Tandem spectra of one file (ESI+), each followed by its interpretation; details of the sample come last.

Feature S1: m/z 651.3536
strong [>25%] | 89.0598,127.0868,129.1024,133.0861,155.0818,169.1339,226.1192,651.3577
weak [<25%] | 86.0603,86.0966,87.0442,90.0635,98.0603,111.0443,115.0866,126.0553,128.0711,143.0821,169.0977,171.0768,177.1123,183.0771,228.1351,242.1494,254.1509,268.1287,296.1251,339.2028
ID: Small ions: 171.0768 C7H11N2O3+, 169.1339 C9H17N2O+, 169.0977 C8H13N2O2+, 155.0818 C7H11N2O2+, 143.0821 C6H11N2O2+, 133.0861 C6H13O3+, 129.1024 C6H13N2O+, 128.0711 C6H10NO2+, 127.0868 C6H11N2O+, 126.0553 C6H8NO2+, 115.0866 C5H11N2O+, 111.0443 C6H7O2+, 98.0603 C5H8NO+, 89.0598 C4H9O2+, 87.0442 C4H7O2+, 86.0966 C5H12N+, 86.0603 C4H8NO+. No formula scored well. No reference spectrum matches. The spectrum may be mixed. Retention time: 1.6 min. Collision energy 35.

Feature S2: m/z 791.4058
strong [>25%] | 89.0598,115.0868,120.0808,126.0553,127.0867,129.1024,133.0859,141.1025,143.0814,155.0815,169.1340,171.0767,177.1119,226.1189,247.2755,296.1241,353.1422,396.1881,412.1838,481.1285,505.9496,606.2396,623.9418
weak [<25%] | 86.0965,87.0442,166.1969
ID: Small ions: 171.0767 C7H11N2O3+, 169.1340 C9H17N2O+, 155.0815 C7H11N2O2+, 143.0814 C6H11N2O2+, 141.1025 C7H13N2O+, 133.0859 C6H13O3+, 129.1024 C6H13N2O+, 127.0867 C6H11N2O+, 126.0553 C6H8NO2+, 120.0808 C8H10N+, 115.0868 C5H11N2O+, 89.0598 C4H9O2+, 87.0442 C4H7O2+, 86.0965 C5H12N+. No formula scored well. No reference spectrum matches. Retention time: 1.6 min. Collision energy 35.

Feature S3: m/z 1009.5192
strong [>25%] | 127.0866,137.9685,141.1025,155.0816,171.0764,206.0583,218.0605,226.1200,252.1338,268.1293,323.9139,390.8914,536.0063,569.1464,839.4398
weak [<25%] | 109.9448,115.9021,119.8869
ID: Small ions: 171.0764 C7H11N2O3+, 155.0816 C7H11N2O2+, 141.1025 C7H13N2O+, 127.0866 C6H11N2O+. No formula scored well. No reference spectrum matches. Retention time: 1.6 min. Collision energy 35.

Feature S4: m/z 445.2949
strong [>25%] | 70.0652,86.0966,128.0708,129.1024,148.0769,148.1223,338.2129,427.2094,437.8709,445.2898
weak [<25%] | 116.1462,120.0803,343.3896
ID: Small ions: 129.1024 C6H13N2O+, 128.0708 C6H10NO2+, 120.0803 C8H10N+, 86.0966 C5H12N+, 70.0652 C4H8N+. No formula scored well. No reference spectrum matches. Retention time: 1.8 min. Collision energy 35.

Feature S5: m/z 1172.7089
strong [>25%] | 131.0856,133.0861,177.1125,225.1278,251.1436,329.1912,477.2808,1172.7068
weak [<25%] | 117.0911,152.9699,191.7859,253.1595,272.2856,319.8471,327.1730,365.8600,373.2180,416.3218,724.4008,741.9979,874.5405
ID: Small ions: 133.0861 C6H13O3+, 131.0856 C10H11+, 117.0911 C6H13O2+. No formula scored well. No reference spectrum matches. Retention time: 2.0 min. Collision energy 35.

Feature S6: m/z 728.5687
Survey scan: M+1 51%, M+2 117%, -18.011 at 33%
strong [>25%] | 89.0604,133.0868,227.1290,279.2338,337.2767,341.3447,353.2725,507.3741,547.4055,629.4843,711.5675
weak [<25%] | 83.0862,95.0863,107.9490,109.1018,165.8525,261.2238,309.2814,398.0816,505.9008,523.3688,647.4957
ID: Small ions: 109.1018 C8H13+, 95.0863 C7H11+, 89.0604 C4H9O2+, 83.0862 C6H11+. No formula scored well. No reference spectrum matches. Retention time: 2.3 min. Collision energy 35.

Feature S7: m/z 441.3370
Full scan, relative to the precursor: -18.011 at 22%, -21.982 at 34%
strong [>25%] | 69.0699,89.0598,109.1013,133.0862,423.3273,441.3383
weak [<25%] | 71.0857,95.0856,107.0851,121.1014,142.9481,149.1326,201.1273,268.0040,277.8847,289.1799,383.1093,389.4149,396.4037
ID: Small ions: 149.1326 C11H17+, 133.0862 C6H13O3+, 109.1013 C8H13+, 107.0851 C8H11+, 95.0856 C7H11+, 89.0598 C4H9O2+, 71.0857 C5H11+, 69.0699 C5H9+. No formula scored well. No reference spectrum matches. Retention time: 2.3 min. Collision energy 35.

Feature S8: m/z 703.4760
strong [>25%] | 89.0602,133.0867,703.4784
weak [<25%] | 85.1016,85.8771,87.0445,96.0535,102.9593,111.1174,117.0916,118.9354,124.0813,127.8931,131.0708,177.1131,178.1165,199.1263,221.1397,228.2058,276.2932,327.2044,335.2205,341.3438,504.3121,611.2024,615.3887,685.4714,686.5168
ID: Small ions: 133.0867 C6H13O3+, 117.0916 C6H13O2+, 111.1174 C8H15+, 89.0602 C4H9O2+, 87.0445 C4H7O2+, 85.1016 C6H13+. No formula scored well. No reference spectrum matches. The spectrum may be mixed. Retention time: 2.3 min. Collision energy 35.

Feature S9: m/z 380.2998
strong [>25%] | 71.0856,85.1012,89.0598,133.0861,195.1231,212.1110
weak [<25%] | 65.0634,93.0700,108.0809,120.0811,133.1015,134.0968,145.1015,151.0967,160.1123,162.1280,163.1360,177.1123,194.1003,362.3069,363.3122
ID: C19H42NO6+; most likely C19H38O6 as [M+NH4]+. No structure assigned. (p = 0.83) The spectrum may be mixed. Retention time: 2.4 min. Collision energy 35.
Peaks:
- m/z 71.0856 C5H11+
- m/z 85.1012 C6H13+
- m/z 89.0598 C4H9O2+
- m/z 93.0700 C7H9+
- m/z 133.0861 C6H13O3+
- m/z 133.1015 C10H13+
- m/z 145.1015 C11H13+
- m/z 151.0967 C6H15O4+
- m/z 160.1123 C11H14N+
- m/z 162.1280 C11H16N+
- m/z 177.1123 C8H17O4+
- m/z 195.1231 C8H19O5+

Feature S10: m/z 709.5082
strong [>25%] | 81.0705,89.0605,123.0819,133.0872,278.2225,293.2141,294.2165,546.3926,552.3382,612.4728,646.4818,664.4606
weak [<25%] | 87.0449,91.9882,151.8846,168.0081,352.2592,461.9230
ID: Small ions: 89.0605 C4H9O2+, 81.0705 C6H9+. No formula scored well. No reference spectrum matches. Retention time: 2.6 min. Collision energy 35.

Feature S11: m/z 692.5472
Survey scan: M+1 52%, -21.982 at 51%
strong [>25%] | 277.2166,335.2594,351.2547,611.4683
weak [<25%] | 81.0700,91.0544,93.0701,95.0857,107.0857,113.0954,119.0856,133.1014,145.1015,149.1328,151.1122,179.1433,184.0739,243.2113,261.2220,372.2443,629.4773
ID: Tentative composition C41H74NO7+. Another ion of the same compound would help confirm this. (p = 0.66). Retention time: 2.8 min. Collision energy 35.
Peaks:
- m/z 81.0700 C6H9+
- m/z 91.0544 C7H7+
- m/z 93.0701 C7H9+
- m/z 95.0857 C7H11+
- m/z 107.0857 C8H11+
- m/z 113.0954 C7H13O+
- m/z 119.0856 C9H11+
- m/z 133.1014 C10H13+
- m/z 145.1015 C11H13+
- m/z 149.1328 C11H17+
- m/z 151.1122 C10H15O+
- m/z 179.1433 C12H19O+
- m/z 184.0739 C9H12O4+•
- m/z 243.2113 C18H27+
- m/z 261.2220 C18H29O+
- m/z 277.2166 C18H29O2+
- m/z 335.2594 C21H35O3+
- m/z 351.2547 C21H35O4+
- m/z 611.4683 C39H63O5+ (C2H11NO2 lost)
- m/z 629.4773 C39H65O6+ (C2H9NO lost)

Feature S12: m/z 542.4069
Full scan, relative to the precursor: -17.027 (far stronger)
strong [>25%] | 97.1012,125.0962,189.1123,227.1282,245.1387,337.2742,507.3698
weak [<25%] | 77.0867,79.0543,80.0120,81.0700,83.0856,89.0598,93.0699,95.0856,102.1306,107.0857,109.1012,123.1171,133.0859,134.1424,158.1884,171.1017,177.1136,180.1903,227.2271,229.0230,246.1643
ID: Tentative composition C30H56NO7+. Retention time: 2.8 min. Collision energy 35.
Peaks:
- m/z 79.0543 C6H7+
- m/z 81.0700 C6H9+
- m/z 83.0856 C6H11+
- m/z 93.0699 C7H9+
- m/z 95.0856 C7H11+
- m/z 97.1012 C7H13+
- m/z 107.0857 C8H11+
- m/z 109.1012 C8H13+
- m/z 123.1171 C9H15+
- m/z 125.0962 C8H13O+
- m/z 171.1017 C9H15O3+
- m/z 189.1123 C9H17O4+
- m/z 227.1282 C12H19O4+
- m/z 245.1387 C12H21O5+
- m/z 337.2742 C21H37O3+
- m/z 507.3698 C30H51O6+ (H2O + NH3 lost)

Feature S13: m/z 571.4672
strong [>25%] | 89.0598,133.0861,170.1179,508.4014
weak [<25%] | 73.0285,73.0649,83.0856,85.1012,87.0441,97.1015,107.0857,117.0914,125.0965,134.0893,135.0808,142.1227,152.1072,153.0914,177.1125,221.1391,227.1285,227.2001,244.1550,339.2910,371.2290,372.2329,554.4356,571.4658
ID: Small ions: 170.1179 C9H16NO2+, 153.0914 C9H13O2+, 152.1072 C9H14NO+, 135.0808 C9H11O+, 133.0861 C6H13O3+, 125.0965 C8H13O+, 117.0914 C6H13O2+, 107.0857 C8H11+, 97.1015 C7H13+, 89.0598 C4H9O2+, 87.0441 C4H7O2+, 85.1012 C6H13+, 83.0856 C6H11+, 73.0649 C4H9O+, 73.0285 C3H5O2+. No formula scored well. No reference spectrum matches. The spectrum may be mixed. Retention time: 2.9 min. Collision energy 35.

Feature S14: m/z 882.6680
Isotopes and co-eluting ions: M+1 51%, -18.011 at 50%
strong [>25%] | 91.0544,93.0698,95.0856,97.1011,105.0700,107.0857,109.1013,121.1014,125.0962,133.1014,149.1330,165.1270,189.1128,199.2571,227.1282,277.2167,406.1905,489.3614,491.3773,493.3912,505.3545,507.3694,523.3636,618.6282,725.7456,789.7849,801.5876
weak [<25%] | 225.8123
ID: Small ions: 149.1330 C11H17+, 133.1014 C10H13+, 125.0962 C8H13O+, 109.1013 C8H13+, 107.0857 C8H11+, 105.0700 C8H9+, 97.1011 C7H13+, 95.0856 C7H11+, 93.0698 C7H9+, 91.0544 C7H7+. No formula scored well. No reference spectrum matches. Retention time: 3.1 min. Collision energy 35.

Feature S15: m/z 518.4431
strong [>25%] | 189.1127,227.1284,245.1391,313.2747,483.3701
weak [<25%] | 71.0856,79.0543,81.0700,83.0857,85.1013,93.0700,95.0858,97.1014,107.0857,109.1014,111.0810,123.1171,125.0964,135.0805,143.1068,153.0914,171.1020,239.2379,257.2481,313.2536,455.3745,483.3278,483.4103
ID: Tentative composition C29H60NO6+. (p = 0.83) The spectrum may be mixed. Retention time: 3.2 min. Collision energy 35.
Peaks:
- m/z 71.0856 C5H11+
- m/z 83.0857 C6H11+
- m/z 97.1014 C7H13+
- m/z 109.1014 C8H13+
- m/z 125.0964 C8H13O+
- m/z 171.1020 C9H15O3+
- m/z 189.1127 C9H17O4+
- m/z 227.1284 C12H19O4+
- m/z 245.1391 C12H21O5+
- m/z 313.2747 C19H37O3+

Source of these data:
Sample origin: Homo sapiens
Acquired on: Obitrap ID-X Tribrid
Run details: decomposition stage: Fresh; method: reversed-phase C18, positive ESI, lipidomics; material: tibial bone; time: 2-10 days (fresh, pre-placement); clinical group: deceased body donor
Data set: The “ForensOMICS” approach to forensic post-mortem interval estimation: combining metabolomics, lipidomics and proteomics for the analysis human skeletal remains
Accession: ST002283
